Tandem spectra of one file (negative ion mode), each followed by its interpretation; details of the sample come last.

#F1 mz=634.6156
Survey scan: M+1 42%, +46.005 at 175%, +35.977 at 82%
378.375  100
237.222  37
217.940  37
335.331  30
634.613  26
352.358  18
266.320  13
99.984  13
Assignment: Best ion formula, uncertain: C41H80NO3-. This ion alone may not settle the call. RT 12.8 min.
Peaks:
- m/z 634.613 C41H80NO3- precursor
- m/z 378.375 C25H48NO-
- m/z 237.222 C16H29O-

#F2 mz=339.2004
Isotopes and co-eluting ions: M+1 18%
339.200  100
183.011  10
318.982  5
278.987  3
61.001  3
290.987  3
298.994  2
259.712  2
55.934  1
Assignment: C19H31O3S-; most likely C19H32O3S as [M-H]-. No structure assigned. RT 12.8 min.

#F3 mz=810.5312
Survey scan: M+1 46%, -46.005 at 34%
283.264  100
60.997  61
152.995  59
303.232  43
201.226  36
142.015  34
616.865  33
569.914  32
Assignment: Best ion formula, uncertain: C44H77NO10P-. RT 12.8 min.

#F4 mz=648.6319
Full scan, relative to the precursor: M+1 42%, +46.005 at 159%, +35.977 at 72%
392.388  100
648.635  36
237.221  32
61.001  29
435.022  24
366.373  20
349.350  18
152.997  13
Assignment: Ion formula C42H82NO3-; adduct and structure open. A better scan would help confirm this. RT 12.8 min.

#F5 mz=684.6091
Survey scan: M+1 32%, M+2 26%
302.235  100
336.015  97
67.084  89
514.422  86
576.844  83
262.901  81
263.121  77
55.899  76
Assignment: Best ion formula, uncertain: C42H83ClNO3-. This ion alone may not settle the call. Some main peaks are unassigned, so the spectrum may be mixed. RT 12.8 min.

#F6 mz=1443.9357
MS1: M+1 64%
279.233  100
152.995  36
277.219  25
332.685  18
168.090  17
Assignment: Likely the lipid CL 72:10 (C81H138O17P2, [M-H]-). RT 12.9 min.
Peaks:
- m/z 279.233 C18H31O2-
- m/z 277.219 C18H29O2-
- m/z 152.995 C3H6O5P-

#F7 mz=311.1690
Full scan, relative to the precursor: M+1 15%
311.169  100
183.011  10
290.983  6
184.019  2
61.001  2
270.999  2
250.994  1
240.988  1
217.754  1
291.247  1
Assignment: C17H27O3S-; most likely C17H28O3S as [M-H]-. No structure assigned. RT 12.9 min.

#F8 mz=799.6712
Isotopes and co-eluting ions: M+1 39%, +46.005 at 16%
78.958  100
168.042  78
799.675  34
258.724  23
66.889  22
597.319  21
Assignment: Best ion formula, uncertain: C46H92N2O6P-. RT 12.9 min.

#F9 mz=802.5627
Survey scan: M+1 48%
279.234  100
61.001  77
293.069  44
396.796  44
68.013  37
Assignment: Likely the lipid PC 34:2 (C42H80NO8P, [M+HCOO]-). RT 12.9 min.

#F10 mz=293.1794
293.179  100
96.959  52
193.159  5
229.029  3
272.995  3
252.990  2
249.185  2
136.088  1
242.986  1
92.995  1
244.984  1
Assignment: C14H29O4S-; most likely C14H30O4S as [M-H]-. No structure assigned. RT 13.0 min.

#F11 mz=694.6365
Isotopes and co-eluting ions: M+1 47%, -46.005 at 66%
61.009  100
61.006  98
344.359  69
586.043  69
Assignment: Best ion formula, uncertain: C43H84NO5-. Some main peaks are unassigned, so the spectrum may be mixed. RT 13.1 min.

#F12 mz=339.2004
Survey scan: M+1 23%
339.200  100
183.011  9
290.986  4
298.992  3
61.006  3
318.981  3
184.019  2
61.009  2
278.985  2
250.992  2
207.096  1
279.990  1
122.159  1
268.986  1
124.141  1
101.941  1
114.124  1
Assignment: C19H31O3S-; most likely C19H32O3S as [M-H]-. No structure assigned. RT 13.1 min.

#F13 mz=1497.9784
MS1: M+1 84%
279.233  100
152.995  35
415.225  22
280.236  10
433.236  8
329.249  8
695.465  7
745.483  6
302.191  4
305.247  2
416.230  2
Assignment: A weak lead: CL 76:12, C85H142O17P2, [M-H]-. The selected precursor is its M+2 isotope peak. RT 13.2 min.

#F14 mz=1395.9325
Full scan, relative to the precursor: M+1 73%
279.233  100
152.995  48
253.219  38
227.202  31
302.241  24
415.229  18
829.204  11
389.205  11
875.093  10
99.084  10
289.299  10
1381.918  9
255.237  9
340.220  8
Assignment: Best ion formula, uncertain: C77H137O17P2-. RT 13.3 min.
Peaks:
- m/z 1381.918 C76H135O17P2- loss of CH2
- m/z 279.233 C18H31O2-
- m/z 253.219 C16H29O2-
- m/z 227.202 C14H27O2-

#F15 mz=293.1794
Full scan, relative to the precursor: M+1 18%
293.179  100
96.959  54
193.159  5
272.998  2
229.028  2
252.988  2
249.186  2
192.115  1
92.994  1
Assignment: C14H29O4S-; most likely C14H30O4S as [M-H]-. No structure assigned. RT 13.4 min.

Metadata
Organism or sample type: Mus musculus
Instrument: Thermo Q Exactive HF-X Orbitrap
Preparation in this study: Flash-frozen liver crushed, extracted with water/methanol/MTBE with EquiSplash internal standard, reconstituted in IPA; RP C18 BEH LC, positive/negative switching, top 5 DDA on Q Exactive.
Sample metadata: method: reversed phase C18 lipidomics, positive/negative switching; genotype: p53 K316P mutant; strain: C57BL/6J; extract: water/methanol/MTBE liquid-liquid partition; material: liver
Study: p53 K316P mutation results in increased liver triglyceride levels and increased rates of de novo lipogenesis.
